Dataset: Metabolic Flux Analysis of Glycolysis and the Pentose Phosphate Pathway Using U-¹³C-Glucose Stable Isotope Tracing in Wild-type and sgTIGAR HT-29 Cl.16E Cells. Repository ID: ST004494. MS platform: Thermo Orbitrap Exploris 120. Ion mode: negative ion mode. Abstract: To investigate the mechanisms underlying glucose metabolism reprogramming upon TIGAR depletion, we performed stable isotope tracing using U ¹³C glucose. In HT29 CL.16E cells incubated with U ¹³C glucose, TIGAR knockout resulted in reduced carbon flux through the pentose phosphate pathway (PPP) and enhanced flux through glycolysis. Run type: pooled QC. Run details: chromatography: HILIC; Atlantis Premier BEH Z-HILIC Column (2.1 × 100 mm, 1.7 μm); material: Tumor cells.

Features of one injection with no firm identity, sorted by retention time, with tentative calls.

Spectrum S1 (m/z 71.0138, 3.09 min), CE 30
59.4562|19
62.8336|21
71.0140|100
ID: Ion formula C3H3O2-; adduct and structure open. May be an in-source fragment.

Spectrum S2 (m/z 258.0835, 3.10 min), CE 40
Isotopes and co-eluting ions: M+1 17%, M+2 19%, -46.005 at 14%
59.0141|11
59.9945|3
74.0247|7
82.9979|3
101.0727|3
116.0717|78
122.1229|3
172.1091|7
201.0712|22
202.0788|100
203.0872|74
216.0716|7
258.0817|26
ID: Fragments with one fitting formula: 74.0247 C2H4NO2-, 59.0141 C2H3O2-.

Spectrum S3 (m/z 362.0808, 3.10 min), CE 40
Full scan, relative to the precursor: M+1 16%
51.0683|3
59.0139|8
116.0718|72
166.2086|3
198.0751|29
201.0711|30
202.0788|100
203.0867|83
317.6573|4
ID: Fragments with one fitting formula: 116.0718 C5H10NO2-, 59.0139 C2H3O2-.

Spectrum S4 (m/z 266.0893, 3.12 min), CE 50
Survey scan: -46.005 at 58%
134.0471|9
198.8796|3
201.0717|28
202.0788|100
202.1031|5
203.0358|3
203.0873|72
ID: Best ion formula, uncertain: C10H12N5O4-. Some main peaks are unassigned, so the spectrum may be mixed.

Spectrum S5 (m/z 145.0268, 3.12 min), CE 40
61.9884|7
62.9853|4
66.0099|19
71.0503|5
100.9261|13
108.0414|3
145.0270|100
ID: Ion formula C5HN6-; adduct and structure open. This scan alone may not settle the call.

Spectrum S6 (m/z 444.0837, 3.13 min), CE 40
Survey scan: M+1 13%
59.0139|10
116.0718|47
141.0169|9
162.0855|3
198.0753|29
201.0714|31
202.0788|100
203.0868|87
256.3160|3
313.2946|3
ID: Fragments with one fitting formula: 116.0718 C5H10NO2-, 59.0139 C2H3O2-.

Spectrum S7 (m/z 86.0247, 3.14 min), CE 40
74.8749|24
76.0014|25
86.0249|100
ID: Ion formula C3H4NO2-; adduct and structure open. May be an in-source fragment.

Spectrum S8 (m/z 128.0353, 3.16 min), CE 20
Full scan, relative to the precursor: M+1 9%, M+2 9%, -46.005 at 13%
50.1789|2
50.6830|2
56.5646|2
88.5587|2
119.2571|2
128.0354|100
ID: Ion formula C5H6NO3-; adduct and structure open. This scan alone may not settle the call.
